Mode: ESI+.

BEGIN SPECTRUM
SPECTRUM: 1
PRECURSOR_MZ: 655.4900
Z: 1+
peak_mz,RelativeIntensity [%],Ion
59.0497,9,C3H7O+
81.0701,28,C6H9+
89.0599,14,
95.0857,9,C7H11+
99.0442,8,C5H7O2+
107.0854,7,C8H11+
153.0912,7,C9H13O2+
165.0913,8,C10H13O2+
167.1071,15,C10H15O2+
183.1021,6,C10H15O3+
195.1017,8,C11H15O3+
291.1595,8,C17H23O4+
411.3619,100,
412.3690,27,
END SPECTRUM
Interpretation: Ion formula probably C39H68NaO6+. Eluted at 6.2 min.

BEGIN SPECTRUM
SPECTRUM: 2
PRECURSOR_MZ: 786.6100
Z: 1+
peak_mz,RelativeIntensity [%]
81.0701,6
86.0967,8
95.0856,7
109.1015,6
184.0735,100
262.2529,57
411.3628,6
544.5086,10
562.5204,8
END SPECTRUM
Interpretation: Fragments with one fitting formula: 109.1015 C8H13+, 95.0856 C7H11+, 86.0967 C5H12N+, 81.0701 C6H9+. Formula: undetermined. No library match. Eluted at 6.2 min.

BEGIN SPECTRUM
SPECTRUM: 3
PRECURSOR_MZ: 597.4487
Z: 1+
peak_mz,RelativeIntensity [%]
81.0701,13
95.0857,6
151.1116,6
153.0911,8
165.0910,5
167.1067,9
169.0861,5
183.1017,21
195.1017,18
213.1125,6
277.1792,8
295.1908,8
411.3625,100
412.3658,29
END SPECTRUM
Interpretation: Fragments with one fitting formula: 95.0857 C7H11+, 81.0701 C6H9+. Formula: undetermined. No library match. Eluted at 6.1 min.

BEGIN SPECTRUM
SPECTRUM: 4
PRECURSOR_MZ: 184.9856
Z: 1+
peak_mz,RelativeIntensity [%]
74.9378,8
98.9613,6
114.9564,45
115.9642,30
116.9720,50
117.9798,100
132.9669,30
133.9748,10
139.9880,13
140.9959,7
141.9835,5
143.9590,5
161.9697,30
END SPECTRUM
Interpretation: Likely inorganic or metal-containing ion. Eluted at 6.1 min.

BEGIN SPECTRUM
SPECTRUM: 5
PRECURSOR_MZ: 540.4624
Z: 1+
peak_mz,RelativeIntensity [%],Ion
55.0548,15,C4H7+
83.0858,11,C6H11+
85.0650,33,C5H9O+
99.0442,100,C5H7O2+
101.0599,42,C5H9O2+
105.0700,11,C8H9+
113.0598,32,C6H9O2+
129.0548,19,C6H9O3+
133.1013,51,C10H13+
147.1170,18,C11H15+
157.1015,13,C12H13+
175.1120,56,C12H15O+
193.1225,76,C12H17O2+
211.1332,80,C12H19O3+
END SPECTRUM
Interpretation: Ion formula probably C32H62NO5+. Eluted at 6.2 min.

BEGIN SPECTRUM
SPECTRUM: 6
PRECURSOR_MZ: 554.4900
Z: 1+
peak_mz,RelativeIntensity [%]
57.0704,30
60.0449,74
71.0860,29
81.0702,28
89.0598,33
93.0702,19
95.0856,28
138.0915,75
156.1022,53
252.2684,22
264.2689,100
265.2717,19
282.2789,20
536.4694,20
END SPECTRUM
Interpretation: Fragments with one fitting formula: 156.1022 C8H14NO2+, 95.0856 C7H11+, 93.0702 C7H9+, 89.0598 C4H9O2+, 81.0702 C6H9+, 71.0860 C5H11+, 60.0449 C2H6NO+, 57.0704 C4H9+. Possible markers: 89.0598 (polyethylene glycol unit). Formula: undetermined. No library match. Eluted at 6.1 min.

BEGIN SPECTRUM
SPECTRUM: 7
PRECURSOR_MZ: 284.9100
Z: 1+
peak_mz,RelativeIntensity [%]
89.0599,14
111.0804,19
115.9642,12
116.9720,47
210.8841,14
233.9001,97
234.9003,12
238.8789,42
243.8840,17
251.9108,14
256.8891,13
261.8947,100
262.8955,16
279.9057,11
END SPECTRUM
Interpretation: Likely inorganic or metal-containing ion. Eluted at 6.1 min.

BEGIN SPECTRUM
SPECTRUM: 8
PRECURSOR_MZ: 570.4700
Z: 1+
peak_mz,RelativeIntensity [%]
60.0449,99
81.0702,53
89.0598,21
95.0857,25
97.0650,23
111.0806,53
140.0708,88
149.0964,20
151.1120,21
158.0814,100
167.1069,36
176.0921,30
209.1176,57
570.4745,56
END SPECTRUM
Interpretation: Fragments with one fitting formula: 97.0650 C6H9O+, 95.0857 C7H11+, 89.0598 C4H9O2+, 81.0702 C6H9+, 60.0449 C2H6NO+. Possible markers: 89.0598 (polyethylene glycol unit). Formula: undetermined. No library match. Eluted at 6.1 min.

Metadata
Organism: Homo sapiens
Acquired on: Q Exactive
Study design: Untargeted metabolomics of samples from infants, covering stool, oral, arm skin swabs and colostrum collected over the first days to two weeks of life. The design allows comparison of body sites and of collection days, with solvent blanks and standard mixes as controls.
Time: day 4
Method: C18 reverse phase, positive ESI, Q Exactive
Material: feces
Extract: ethanol-water (9:1)
MassIVE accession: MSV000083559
